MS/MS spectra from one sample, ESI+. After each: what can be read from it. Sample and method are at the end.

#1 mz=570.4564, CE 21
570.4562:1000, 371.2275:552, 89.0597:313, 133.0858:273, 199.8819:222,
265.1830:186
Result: Tentative composition C29H64NO9+. Retention 18.2 min.
Annotated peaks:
- 570.4562 precursor
- 371.2275 C16H35O9+
- 133.0858 C6H13O3+
- 89.0597 C4H9O2+

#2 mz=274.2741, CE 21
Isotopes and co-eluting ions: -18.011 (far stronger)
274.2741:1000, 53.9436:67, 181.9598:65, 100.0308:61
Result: Tentative composition C16H36NO2+. Retention 18.2 min.

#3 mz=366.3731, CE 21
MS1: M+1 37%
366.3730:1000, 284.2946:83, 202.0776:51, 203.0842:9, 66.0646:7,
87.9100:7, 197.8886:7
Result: Tentative composition C24H48NO+. Retention 18.3 min.
Annotated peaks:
- 366.3730 precursor
- 284.2946 C18H38NO+

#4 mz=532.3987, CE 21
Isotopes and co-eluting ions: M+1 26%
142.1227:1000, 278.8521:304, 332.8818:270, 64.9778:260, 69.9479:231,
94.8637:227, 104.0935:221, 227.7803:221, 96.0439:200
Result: No confident match or formula. Retention 18.4 min.

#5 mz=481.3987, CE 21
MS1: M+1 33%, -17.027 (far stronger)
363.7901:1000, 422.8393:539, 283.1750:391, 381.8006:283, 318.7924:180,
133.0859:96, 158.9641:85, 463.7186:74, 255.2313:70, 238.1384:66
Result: Tentative composition C28H53N2O4+. Another ion of the same compound would help confirm this. Much of the strong signal is not assigned to this ion. Retention 18.6 min.

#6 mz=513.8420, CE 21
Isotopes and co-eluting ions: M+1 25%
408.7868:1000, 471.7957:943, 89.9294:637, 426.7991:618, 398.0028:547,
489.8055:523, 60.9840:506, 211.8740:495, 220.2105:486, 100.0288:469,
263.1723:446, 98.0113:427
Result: Likely inorganic or metal-containing ion. Retention 18.7 min.

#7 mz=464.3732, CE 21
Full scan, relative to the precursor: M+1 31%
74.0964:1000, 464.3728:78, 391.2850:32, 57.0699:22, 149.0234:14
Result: Tentative composition C28H50NO4+. Retention 19.3 min.
Annotated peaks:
- 464.3728 precursor
- 74.0964 C4H12N+

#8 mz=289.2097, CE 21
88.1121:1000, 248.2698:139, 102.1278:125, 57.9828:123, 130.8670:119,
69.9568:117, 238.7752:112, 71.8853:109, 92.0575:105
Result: Unassigned. Retention 19.5 min.

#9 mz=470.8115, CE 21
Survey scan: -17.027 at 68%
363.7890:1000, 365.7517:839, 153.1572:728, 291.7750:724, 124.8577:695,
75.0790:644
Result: Likely inorganic or metal-containing ion. Retention 19.5 min.

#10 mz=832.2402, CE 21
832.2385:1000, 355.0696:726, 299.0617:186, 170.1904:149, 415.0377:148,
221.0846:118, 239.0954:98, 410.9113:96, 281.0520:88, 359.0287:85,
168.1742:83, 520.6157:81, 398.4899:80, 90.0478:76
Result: No confident match or formula. Retention 19.6 min.

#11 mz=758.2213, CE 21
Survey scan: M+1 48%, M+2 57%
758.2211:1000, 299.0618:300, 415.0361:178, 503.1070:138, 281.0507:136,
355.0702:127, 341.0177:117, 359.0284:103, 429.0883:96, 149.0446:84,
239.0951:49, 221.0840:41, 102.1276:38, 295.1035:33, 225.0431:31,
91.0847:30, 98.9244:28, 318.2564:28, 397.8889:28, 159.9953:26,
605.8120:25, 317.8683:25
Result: No annotation. Retention 19.7 min.

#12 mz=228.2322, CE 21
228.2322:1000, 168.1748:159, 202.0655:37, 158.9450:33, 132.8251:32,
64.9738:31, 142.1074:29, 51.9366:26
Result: Tentative composition C14H30NO+. Retention 19.8 min.

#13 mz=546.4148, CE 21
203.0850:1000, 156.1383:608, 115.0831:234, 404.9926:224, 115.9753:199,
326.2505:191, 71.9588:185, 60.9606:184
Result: Tentative formulas, best first: C33H56NO5+ 0.29. Retention 19.9 min.

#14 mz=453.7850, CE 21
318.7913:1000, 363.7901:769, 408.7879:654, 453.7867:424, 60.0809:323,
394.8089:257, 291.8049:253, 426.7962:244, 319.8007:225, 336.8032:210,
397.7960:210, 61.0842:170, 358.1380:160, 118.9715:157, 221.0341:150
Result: Likely inorganic or metal-containing ion. The spectrum may be mixed. Retention 19.9 min.

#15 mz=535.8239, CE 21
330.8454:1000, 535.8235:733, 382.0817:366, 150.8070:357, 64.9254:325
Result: Likely inorganic or metal-containing ion. Retention 19.9 min.

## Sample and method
Source: Homo sapiens; human cytomegalovirus
MS platform: Thermo Orbitrap Exploris 240
Study design: Human foreskin fibroblasts infected with HCMV were treated with the viral DNA synthesis inhibitor phosphonoacetic acid or water vehicle. The study tests whether late viral gene expression is required for the increase in phosphatidylcholine lipids seen in infection.
Time: 72 hours post infection
Strain: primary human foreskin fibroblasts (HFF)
Material: cultured primary fibroblast cells
Dose: 100 ug/mL
Method: positive mode, reversed phase C18
Treatment: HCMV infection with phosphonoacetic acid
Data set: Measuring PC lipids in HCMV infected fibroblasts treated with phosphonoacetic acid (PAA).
